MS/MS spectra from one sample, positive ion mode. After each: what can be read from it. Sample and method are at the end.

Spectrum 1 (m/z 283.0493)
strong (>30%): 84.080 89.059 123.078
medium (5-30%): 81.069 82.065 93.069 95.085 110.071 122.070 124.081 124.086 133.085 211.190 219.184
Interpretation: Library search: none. Formula candidates: C10H11N4O4S+ (71% of fragment height). Small ions: 95.085 C7H11+, 93.069 C7H9+, 89.059 C4H9O2+, 82.065 C5H8N+, 81.069 C6H9+. The spectrum may be mixed. RT = 0.7 min Energy setting: 27.

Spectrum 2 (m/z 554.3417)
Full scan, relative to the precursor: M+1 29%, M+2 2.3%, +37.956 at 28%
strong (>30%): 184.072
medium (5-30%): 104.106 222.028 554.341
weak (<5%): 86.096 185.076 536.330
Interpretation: Ion C26H53NO9P+, likely [M+H]+ of C26H52NO9P; structure open. Class: Glycerophospholipids. RT = 0.9 min Energy setting: 27.
Ranked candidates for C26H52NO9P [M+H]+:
  CC(=O)OC(COCCCCCCCCCCCCCCCC(=O)O)COP(=O)([O-])OCC[N+](C)(C)C, p=0.09
  none of these, p=0.91
Peak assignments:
  554.341: C26H53NO9P+ (precursor)
  184.072: C5H15NO4P+
  104.106: C5H14NO+

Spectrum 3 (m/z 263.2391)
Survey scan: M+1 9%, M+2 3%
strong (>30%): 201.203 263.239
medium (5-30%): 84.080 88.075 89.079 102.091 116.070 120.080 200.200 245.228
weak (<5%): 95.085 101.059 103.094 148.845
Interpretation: Ion formula probably C14H32NO3+. The selected precursor is its M+1 isotope peak. RT = 0.8 min Energy setting: 27.

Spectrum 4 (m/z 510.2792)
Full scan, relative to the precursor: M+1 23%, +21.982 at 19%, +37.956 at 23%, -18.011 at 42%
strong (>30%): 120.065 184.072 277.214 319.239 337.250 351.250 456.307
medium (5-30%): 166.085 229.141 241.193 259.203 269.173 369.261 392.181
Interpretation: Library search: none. Formula: undetermined. Mass differences fit C2H8NO4P to 369.261. Small ions: 120.065 C4H10NO3+. RT = 0.9 min Energy setting: 27.

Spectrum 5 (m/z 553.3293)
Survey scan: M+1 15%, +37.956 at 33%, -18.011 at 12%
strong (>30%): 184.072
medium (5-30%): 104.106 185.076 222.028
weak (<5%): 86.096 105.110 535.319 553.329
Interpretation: A weak lead: LPC 18:2;O2, C26H50NO9P, [M+H]+. The selected precursor is its M+1 isotope peak. RT = 0.8 min Energy setting: 27.

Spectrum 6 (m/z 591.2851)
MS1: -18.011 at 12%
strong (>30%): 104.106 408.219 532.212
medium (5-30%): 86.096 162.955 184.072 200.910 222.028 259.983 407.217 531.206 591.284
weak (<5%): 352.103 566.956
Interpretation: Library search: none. Formula candidates: C25H49N2NaO8PS+ (88% of fragment height). Mass differences fit C3H9N to 532.212. Small ions: 104.106 C5H14NO+, 86.096 C5H12N+. RT = 0.9 min Energy setting: 27.

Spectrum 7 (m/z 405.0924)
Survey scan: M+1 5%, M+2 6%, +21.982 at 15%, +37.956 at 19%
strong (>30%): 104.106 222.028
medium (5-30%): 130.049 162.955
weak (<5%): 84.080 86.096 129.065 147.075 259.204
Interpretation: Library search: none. Formula: undetermined. Small ions: 130.049 C5H8NO3+, 104.106 C5H14NO+. RT = 0.8 min Energy setting: 27.

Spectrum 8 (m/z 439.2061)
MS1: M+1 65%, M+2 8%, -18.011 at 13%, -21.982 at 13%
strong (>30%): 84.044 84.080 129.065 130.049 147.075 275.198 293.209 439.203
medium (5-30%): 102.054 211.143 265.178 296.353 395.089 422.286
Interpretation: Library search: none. Formula: undetermined. Small ions: 130.049 C5H8NO3+, 102.054 C4H8NO2+, 84.080 C5H10N+, 84.044 C4H6NO+. RT = 0.8 min Energy setting: 27.

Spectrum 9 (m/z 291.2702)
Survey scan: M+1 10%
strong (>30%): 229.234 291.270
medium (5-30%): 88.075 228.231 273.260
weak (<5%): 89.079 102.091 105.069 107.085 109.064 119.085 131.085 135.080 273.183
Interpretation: Ion formula probably C16H36NO3+. The selected precursor is its M+1 isotope peak. RT = 0.8 min Energy setting: 27.

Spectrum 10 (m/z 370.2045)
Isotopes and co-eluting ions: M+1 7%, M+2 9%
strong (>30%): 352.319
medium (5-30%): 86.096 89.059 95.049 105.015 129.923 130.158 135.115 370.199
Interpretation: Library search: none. Formula: undetermined. Small ions: 130.158 C8H20N+, 89.059 C4H9O2+, 86.096 C5H12N+. RT = 0.8 min Energy setting: 27.

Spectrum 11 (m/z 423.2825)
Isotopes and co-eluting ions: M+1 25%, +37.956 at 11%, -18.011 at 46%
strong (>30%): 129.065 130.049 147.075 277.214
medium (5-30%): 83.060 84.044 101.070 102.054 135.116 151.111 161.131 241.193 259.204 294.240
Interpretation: Ion C23H39N2O5+, likely [M+H]+ of C23H38N2O5; structure open. Class: Carboxylic acids and derivatives. This scan alone may not settle the call. RT = 0.8 min Energy setting: 27.
Peak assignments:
  294.240: C18H32NO2+
  277.214: C18H29O2+
  259.204: C18H27O+
  241.193: C18H25+
  161.131: C12H17+
  151.111: C10H15O+
  147.075: C5H11N2O3+
  135.116: C10H15+
  130.049: C5H8NO3+
  129.065: C5H9N2O2+
  102.054: C4H8NO2+
  101.070: C4H9N2O+
  84.044: C4H6NO+
  83.060: C4H7N2+

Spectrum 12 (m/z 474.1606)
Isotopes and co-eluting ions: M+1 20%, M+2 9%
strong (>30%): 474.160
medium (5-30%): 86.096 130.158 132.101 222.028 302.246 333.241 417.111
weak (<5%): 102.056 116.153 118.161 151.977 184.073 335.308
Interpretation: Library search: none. Formula: undetermined. Small ions: 130.158 C8H20N+, 102.056 C4H8NO2+, 86.096 C5H12N+. RT = 0.8 min Energy setting: 27.

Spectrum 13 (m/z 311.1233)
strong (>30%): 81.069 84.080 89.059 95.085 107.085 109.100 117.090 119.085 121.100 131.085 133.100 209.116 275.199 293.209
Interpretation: Ion formula probably C14H19N2O6+. This spectrum alone may not be enough to confirm it. The spectrum may be mixed. RT = 0.7 min Energy setting: 27.
Peak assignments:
  209.116: C12H17O3+
  133.100: C10H13+
  131.085: C10H11+
  121.100: C9H13+
  119.085: C9H11+
  117.090: C6H13O2+
  109.100: C8H13+
  107.085: C8H11+
  95.085: C7H11+
  89.059: C4H9O2+
  84.080: C5H10N+
  81.069: C6H9+

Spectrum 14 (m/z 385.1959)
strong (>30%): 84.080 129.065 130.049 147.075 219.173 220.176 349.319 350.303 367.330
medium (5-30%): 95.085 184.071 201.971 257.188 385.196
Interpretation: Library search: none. Formula: undetermined. Small ions: 130.049 C5H8NO3+, 95.085 C7H11+, 84.080 C5H10N+. The spectrum may be mixed. RT = 0.8 min Energy setting: 27.

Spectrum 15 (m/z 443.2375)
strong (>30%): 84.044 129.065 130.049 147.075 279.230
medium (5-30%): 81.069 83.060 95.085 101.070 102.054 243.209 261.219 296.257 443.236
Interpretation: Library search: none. Formula candidates: C21H35N2O8+ (100% of fragment height). Small ions: 130.049 C5H8NO3+, 102.054 C4H8NO2+, 101.070 C4H9N2O+, 95.085 C7H11+, 84.044 C4H6NO+, 83.060 C4H7N2+, 81.069 C6H9+. The spectrum may be mixed. RT = 0.8 min Energy setting: 27.

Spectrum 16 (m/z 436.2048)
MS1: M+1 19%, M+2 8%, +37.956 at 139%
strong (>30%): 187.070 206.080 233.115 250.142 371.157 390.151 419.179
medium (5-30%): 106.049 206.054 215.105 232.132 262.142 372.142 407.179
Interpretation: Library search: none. Formula candidates: C21H30N3O7+ (100% of fragment height). Small ions: 106.049 C3H8NO3+. RT = 0.8 min Energy setting: 27.

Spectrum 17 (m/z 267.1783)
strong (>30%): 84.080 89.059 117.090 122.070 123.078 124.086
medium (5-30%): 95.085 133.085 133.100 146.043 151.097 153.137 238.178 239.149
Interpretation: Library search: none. Formula: undetermined. Small ions: 133.100 C10H13+, 95.085 C7H11+, 89.059 C4H9O2+, 84.080 C5H10N+. The spectrum may be mixed. RT = 0.8 min Energy setting: 27.

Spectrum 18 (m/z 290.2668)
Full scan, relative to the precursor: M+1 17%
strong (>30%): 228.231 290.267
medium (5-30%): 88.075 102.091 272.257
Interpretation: Ion C16H36NO3+, likely [M+H]+ of C16H35NO3; structure open. RT = 0.8 min Energy setting: 27.
Ranked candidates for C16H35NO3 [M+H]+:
  N,N-bis(2-hydroxyethyl)dodecan-1-amine oxide, CCCCCCCCCCCC[N+]([O-])(CCO)CCO, p=0.23
  2-[decyl-[2-(2-hydroxyethoxy)ethyl]amino]ethanol, CCCCCCCCCCN(CCO)CCOCCO, p=0.21
  1-[bis(2-hydroxyethyl)amino]dodecan-2-ol, CCCCCCCCCCC(O)CN(CCO)CCO, p=0.05
  none of these, p=0.51
Peak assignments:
  290.267: C16H36NO3+ (precursor)
  272.257: C16H34NO2+
  228.231: C14H30NO+
  102.091: C5H12NO+
  88.075: C4H10NO+

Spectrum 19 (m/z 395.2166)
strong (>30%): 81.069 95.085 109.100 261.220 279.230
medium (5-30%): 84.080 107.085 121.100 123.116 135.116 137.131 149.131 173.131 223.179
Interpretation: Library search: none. Formula candidates: C20H31N2O6+ (96% of fragment height). Small ions: 149.131 C11H17+, 123.116 C9H15+, 121.100 C9H13+, 109.100 C8H13+, 107.085 C8H11+, 95.085 C7H11+, 84.080 C5H10N+, 81.069 C6H9+. The spectrum may be mixed. RT = 0.9 min Energy setting: 27.

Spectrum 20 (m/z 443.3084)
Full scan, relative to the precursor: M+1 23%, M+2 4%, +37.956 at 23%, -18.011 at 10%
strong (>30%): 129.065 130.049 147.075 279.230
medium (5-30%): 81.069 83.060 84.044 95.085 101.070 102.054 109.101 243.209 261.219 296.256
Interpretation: Ion C23H43N2O6+, likely [M+H]+ of C23H42N2O6; structure open. Class: Carboxylic acids and derivatives. This scan alone may not settle the call. RT = 0.8 min Energy setting: 27.
Peak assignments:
  296.256: C18H34NO2+
  279.230: C18H31O2+
  261.219: C18H29O+
  243.209: C18H27+
  147.075: C5H11N2O3+
  130.049: C5H8NO3+
  129.065: C5H9N2O2+
  109.101: C8H13+
  102.054: C4H8NO2+
  101.070: C4H9N2O+
  95.085: C7H11+
  84.044: C4H6NO+
  83.060: C4H7N2+
  81.069: C6H9+

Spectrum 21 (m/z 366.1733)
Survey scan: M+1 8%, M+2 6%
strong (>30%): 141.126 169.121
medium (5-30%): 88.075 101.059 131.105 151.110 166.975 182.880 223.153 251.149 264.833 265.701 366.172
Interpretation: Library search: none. Formula candidates: C15H28NO9+ (74% of fragment height). Small ions: 88.075 C4H10NO+. RT = 0.9 min Energy setting: 27.

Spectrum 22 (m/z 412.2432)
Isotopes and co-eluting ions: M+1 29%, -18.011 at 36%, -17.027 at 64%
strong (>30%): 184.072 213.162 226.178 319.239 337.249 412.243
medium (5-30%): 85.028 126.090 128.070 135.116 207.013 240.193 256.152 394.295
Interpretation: Ion formula probably C18H39NO7P+. Class: Glycerophospholipids. This scan alone may not settle the call. RT = 0.9 min Energy setting: 27.
Peak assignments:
  412.243: C18H39NO7P+ (precursor)
  337.249: C17H38O4P+
  319.239: C17H36O3P+
  240.193: C14H26NO2+
  226.178: C13H24NO2+
  213.162: C16H21+
  184.072: C5H15NO4P+
  135.116: C10H15+
  128.070: C6H10NO2+
  126.090: C7H12NO+
  85.028: C4H5O2+

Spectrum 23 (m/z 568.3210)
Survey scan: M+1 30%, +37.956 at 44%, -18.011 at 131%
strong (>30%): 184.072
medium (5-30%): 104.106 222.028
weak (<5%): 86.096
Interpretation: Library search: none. Formula candidates: C24H52NNaO10P+ (100% of fragment height). Small ions: 104.106 C5H14NO+. RT = 0.8 min Energy setting: 27.

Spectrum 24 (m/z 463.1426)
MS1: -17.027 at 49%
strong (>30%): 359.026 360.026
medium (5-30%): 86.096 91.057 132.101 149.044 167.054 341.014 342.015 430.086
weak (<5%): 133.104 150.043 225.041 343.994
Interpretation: Reads as siloxane background ion. This scan alone may not settle the call. RT = 0.9 min Energy setting: 27.

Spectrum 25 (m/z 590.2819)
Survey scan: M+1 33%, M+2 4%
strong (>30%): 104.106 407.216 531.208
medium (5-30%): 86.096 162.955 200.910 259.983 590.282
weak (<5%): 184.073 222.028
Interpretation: Ion formula probably C26H50KNO9P+. This ion alone may not settle the call. RT = 0.8 min Energy setting: 27.
Peak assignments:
  590.282: C26H50KNO9P+ (precursor)
  531.208: C23H41KO9P+
  162.955: C2H5KO4P+
  104.106: C5H14NO+
  86.096: C5H12N+

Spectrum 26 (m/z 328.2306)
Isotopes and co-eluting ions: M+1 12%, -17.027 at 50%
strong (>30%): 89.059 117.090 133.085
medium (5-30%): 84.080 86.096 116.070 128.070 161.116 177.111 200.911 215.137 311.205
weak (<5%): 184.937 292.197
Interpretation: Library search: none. Formula: undetermined. Small ions: 116.070 C5H10NO2+, 89.059 C4H9O2+, 86.096 C5H12N+, 84.080 C5H10N+. RT = 0.7 min Energy setting: 27.

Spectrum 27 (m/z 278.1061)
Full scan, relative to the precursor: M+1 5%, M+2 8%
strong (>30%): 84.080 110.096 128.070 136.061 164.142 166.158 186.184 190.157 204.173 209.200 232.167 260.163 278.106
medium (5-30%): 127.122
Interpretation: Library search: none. Formula: undetermined. Small ions: 110.096 C7H12N+, 84.080 C5H10N+. RT = 0.8 min Energy setting: 27.

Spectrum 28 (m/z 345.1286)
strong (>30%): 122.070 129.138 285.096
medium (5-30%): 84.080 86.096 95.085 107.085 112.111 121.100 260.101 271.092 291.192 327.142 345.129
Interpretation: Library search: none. Formula: undetermined. Small ions: 129.138 C7H17N2+, 112.111 C7H14N+, 107.085 C8H11+, 95.085 C7H11+, 86.096 C5H12N+, 84.080 C5H10N+. The spectrum may be mixed. RT = 0.8 min Energy setting: 27.

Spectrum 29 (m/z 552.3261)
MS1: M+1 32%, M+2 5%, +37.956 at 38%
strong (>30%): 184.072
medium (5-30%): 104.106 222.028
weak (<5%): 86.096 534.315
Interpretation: A weak lead: LPC 18:2;O2, C26H50NO9P, [M+H]+. RT = 0.8 min Energy setting: 27.
Peak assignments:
  184.072: C5H15NO4P+
  104.106: C5H14NO+

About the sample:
Organism or sample type: Helicoverpa armigera
Instrument: Thermo Fusion Tribrid Orbitrap
Medium: artificial diet
Time: mid response (12-24 h)
Material: whole larvae
Treatment: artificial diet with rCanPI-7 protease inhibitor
Method: positive mode
This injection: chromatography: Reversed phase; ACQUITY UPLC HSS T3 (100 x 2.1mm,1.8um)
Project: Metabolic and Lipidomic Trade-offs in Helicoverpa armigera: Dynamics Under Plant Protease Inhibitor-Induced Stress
